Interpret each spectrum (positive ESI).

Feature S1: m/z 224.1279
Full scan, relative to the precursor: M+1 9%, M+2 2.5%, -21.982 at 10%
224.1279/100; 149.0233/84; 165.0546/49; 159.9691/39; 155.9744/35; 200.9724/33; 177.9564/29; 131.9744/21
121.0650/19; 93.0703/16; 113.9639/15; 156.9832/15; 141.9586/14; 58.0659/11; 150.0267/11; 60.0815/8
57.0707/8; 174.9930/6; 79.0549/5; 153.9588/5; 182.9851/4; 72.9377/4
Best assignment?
Ion formula probably C12H18NO3+. Much of the strong signal is not assigned to this ion. It comes off at 554 s. CE 30.

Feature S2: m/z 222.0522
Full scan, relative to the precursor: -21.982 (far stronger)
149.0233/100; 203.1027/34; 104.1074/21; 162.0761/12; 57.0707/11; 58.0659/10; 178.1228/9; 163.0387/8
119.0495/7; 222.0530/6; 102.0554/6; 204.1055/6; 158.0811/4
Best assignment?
Fragments with one fitting formula: 102.0554 C4H8NO2+. Formula: undetermined. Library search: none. It comes off at 554 s. CE 30.

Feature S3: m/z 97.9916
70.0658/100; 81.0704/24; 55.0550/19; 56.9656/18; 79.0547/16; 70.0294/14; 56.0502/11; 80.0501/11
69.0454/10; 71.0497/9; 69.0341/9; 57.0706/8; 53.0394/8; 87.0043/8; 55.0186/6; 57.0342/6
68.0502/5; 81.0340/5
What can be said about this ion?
Formula: undetermined. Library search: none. The spectrum may be mixed. It comes off at 556 s. CE 30.

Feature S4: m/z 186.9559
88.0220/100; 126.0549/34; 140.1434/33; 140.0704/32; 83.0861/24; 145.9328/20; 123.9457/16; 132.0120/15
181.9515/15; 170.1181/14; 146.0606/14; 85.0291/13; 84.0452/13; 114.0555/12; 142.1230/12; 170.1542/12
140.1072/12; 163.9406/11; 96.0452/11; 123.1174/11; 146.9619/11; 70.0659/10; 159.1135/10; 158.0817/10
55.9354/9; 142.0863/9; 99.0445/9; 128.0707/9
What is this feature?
Reads as iron adduct ion (FeC4H5NO4+). (p = 0.93) The spectrum may be mixed. It comes off at 554 s. CE 30.

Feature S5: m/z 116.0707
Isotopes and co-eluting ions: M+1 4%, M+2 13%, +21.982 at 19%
70.0657/100 (C4H8N+ pyrrolinium (proline/pyrrolidine immonium)); 116.0708/34 (C5H10NO2+ (precursor)); 72.0450/6 (C3H6NO+)
Identity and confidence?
Likely Proline, O=C(O)C1CCCN1 (C5H9NO2, [M+H]+). Class: Carboxylic acids and derivatives. (p = 0.79). It comes off at 554 s. CE 30.
Structure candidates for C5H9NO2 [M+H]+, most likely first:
  Proline, O=C(O)C1CCCN1: 0.79
  none of these: 0.21

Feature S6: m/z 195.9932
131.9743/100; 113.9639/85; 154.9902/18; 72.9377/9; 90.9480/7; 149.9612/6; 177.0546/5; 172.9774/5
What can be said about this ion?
Likely inorganic or metal-containing ion. (p = 0.80) The spectrum may be mixed. It comes off at 551 s. CE 30.

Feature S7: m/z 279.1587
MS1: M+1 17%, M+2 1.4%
149.0233/100 (C8H5O3+); 57.0706/27 (C4H9+); 150.0266/5
Which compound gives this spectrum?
Tentatively Dibutyl phthalate, CCCCOC(=O)c1ccccc1C(=O)OCCCC or a related isomer (C16H22O4, [M+H]+). Class: Benzene and substituted derivatives. (p = 0.55). It comes off at 553 s. CE 30.
Structure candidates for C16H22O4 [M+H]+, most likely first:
  Dibutyl phthalate, CCCCOC(=O)c1ccccc1C(=O)OCCCC: 0.55
  Diisobutyl phthalate, CC(C)COC(=O)c1ccccc1C(=O)OCC(C)C: 0.11
  none of these: 0.34

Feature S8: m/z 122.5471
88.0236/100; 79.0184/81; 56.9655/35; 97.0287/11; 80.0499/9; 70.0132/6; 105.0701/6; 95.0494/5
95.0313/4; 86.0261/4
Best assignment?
Formula: undetermined. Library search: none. The spectrum may be mixed. It comes off at 551 s. CE 30.

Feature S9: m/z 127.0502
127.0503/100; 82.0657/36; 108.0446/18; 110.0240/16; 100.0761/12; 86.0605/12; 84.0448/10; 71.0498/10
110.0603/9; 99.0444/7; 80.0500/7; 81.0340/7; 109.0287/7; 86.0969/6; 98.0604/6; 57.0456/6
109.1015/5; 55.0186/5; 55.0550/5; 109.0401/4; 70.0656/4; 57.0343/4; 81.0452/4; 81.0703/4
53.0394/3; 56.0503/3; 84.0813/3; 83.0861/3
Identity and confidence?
Ion C5H7N2O2+, likely [M+H]+ of C5H6N2O2; structure open. The spectrum may be mixed. It comes off at 556 s. CE 30.

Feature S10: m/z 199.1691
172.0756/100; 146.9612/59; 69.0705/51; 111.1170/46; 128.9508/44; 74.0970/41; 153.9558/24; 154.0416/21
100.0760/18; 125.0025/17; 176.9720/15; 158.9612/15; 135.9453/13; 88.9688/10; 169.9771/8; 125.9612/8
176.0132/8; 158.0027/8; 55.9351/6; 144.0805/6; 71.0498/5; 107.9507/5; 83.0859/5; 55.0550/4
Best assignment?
Composition C12H23O2+; not identified further. Much of the strong signal is not assigned to this ion. The spectrum may be mixed. It comes off at 554 s. CE 30.

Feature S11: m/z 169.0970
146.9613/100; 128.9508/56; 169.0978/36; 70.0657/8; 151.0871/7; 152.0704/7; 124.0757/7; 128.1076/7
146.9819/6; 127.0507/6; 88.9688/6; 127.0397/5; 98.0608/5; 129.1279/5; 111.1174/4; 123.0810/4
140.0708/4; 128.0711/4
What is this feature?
Ion formula probably C8H13N2O2+. Much of the strong signal is not assigned to this ion. The spectrum may be mixed. It comes off at 553 s. CE 30.

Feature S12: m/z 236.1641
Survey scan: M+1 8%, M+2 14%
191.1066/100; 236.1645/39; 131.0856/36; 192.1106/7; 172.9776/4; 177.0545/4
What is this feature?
Mass differences fit C2H7N to 191.1066. Tentative formulas, best first: C14H22NO2+ (score 0.71, explains 64%). Assuming C14H22NO2+: fragment formulas: 191.1066 C12H15O2+, 131.0856 C10H11+. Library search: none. It comes off at 554 s. CE 30.

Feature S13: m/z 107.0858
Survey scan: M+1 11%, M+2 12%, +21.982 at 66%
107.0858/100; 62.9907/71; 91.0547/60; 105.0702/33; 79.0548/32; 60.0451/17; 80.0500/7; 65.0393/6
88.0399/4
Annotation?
Composition C8H11+; not identified further. It comes off at 557 s. CE 30.

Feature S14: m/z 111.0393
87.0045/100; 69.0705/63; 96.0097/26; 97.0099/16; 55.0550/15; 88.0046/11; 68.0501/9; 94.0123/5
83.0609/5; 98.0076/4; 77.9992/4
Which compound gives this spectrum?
Formula: undetermined. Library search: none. The spectrum may be mixed. It comes off at 554 s. CE 30.

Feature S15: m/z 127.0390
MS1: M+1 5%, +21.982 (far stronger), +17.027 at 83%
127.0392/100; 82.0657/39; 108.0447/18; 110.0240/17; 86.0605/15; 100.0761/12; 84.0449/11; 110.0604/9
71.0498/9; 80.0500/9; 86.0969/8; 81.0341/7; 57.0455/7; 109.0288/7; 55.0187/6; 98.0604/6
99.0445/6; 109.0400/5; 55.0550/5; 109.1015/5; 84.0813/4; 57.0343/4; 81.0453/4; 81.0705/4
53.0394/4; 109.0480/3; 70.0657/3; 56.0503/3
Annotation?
Mass differences fit H2O to 109.0288, CO to 99.0445, CH2O2 to 81.0341. Fragments with one fitting formula: 109.0288 C6H5O2+, 99.0445 C5H7O2+, 81.0453 C4H5N2+, 81.0341 C5H5O+, 71.0498 C4H7O+. Formula: undetermined. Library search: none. It comes off at 556 s. CE 30.

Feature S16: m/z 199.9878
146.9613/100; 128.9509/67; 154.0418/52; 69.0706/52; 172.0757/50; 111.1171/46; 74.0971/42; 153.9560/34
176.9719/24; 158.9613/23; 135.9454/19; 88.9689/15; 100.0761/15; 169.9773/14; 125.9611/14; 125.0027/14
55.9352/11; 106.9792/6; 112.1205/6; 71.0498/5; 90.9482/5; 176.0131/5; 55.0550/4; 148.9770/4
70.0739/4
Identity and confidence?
Reads as iron adduct ion (FeC5H8N2O3+). (p = 0.96) The spectrum may be mixed. It comes off at 557 s. CE 30.

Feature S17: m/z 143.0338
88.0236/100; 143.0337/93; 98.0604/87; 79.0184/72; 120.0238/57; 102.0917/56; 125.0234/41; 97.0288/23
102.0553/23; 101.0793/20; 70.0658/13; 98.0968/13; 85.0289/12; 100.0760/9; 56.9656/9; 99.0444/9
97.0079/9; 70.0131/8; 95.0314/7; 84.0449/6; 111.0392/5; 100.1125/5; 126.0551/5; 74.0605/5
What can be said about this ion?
Mass differences fit H2O to 125.0234, CH2O2 + H2O to 79.0184. Fragments with one fitting formula: 125.0234 C6H5O3+, 99.0444 C5H7O2+, 97.0288 C5H5O2+, 85.0289 C4H5O2+, 79.0184 C5H3O+. Formula: undetermined. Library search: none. The spectrum may be mixed. It comes off at 556 s. CE 30.

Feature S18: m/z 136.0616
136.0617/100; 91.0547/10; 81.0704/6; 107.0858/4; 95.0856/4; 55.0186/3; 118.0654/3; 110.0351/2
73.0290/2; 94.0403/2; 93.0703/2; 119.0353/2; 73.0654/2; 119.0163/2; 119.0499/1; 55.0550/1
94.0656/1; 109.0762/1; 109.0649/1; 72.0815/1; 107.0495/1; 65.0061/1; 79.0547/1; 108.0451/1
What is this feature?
Ion formula probably C5H6N5+. The spectrum may be mixed. It comes off at 555 s. CE 30.

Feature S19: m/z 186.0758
140.1434/100; 88.0220/58; 140.0706/53 (C7H10NO2+); 126.0551/51 (C6H8NO2+); 144.0656/41 (C6H10NO3+); 186.0760/37 (C8H12NO4+ (precursor)); 83.0860/25 (C6H11+); 149.0713/23
98.0605/22 (C5H8NO+); 167.0818/20; 81.0705/19 (C6H9+); 84.0447/19 (C4H6NO+); 74.0243/17 (C2H4NO2+); 70.0658/17 (C4H8N+); 145.9323/16; 114.0548/15 (C5H8NO2+)
181.9510/15; 158.0817/15 (C7H12NO3+); 85.0289/15 (C4H5O2+); 123.1171/14; 140.1071/14; 55.9352/12; 123.9456/11; 112.0760/11 (C6H10NO+)
146.9612/10; 67.0550/9 (C5H7+); 119.9753/9; 168.0654/9 (C8H10NO3+)
Which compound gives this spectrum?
Ion formula probably C8H12NO4+. (p = 0.83) The spectrum may be mixed. It comes off at 553 s. CE 30.

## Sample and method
Sample origin: Mus musculus
Mass spectrometer: Thermo Q Exactive Orbitrap
Run details: treatment: unilateral ischemia-reperfusion (UIR); strain: C57BL/6; time: day 21 after surgery; method: positive mode; material: kidney
Title: The metabolomic resetting effect of FG4592 in AKI to CKD transition-day 21
